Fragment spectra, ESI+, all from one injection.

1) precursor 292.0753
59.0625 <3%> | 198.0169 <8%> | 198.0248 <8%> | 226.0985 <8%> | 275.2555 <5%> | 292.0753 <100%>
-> [M+H]+ of C13H13N3O3S; best candidate, uncertain: CC(=O)Nc1ccc(S(=O)(=O)Nc2ccccn2)cc1. Eluted at 0.7 min.
Chance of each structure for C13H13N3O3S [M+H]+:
  0.53 CC(=O)Nc1ccc(S(=O)(=O)Nc2ccccn2)cc1
  0.47 none of these
Annotated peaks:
  m/z 226.0985 C13H12N3O+ (loss of H2O2S)
  m/z 292.0753 precursor

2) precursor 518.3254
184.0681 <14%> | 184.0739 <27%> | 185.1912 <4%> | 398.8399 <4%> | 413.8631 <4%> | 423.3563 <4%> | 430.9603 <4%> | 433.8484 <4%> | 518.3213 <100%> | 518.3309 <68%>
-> Probably LPC 18:3, C26H48NO7P, as [M+H]+. Eluted at 1.8 min.

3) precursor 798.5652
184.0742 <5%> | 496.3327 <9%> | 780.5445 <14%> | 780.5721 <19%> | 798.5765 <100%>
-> Tentative composition C44H81NO9P+. Eluted at 7.0 min.

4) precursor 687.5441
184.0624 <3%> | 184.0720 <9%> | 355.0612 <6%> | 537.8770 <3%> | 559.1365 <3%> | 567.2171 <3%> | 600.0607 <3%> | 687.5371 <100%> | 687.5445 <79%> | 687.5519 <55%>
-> A weak lead: SM 33:2;O2, C38H75N2O6P, [M+H]+. Eluted at 7.0 min.

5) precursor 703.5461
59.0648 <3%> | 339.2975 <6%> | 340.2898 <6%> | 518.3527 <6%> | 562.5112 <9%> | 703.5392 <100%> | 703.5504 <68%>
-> Tentative composition C39H77NO7P+. The selected precursor is its M+1 isotope peak. Eluted at 12.3 min.

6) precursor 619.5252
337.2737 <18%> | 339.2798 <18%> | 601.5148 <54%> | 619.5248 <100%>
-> Tentative composition C39H71O5+. This scan alone may not settle the call. Eluted at 12.7 min.

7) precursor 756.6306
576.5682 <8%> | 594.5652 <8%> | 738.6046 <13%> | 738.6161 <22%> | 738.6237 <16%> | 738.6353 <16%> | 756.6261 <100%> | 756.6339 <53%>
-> Tentative composition C44H86NO8+. This scan alone may not settle the call. Eluted at 13.5 min.

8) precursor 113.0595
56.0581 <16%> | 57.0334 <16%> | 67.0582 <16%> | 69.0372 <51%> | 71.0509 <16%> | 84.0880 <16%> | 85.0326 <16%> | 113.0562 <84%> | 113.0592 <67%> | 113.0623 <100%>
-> Tentative composition C6H9O2+. Eluted at 16.8 min.

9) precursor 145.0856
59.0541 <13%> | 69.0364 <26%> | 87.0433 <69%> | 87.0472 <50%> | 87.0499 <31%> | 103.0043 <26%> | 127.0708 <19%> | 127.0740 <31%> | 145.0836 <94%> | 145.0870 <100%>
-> Tentative composition C7H13O3+. Eluted at 19.2 min.

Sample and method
Study design: Plasma lipidomics of women with cervical intraepithelial neoplasia grades 1 and 2/3, cervical cancer, and healthy controls. The study asks how plasma lipids change along progression from normal to precancer to cancer.
Preparation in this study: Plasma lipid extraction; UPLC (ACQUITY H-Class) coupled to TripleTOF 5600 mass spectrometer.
Run details: run type: pooled QC
Study: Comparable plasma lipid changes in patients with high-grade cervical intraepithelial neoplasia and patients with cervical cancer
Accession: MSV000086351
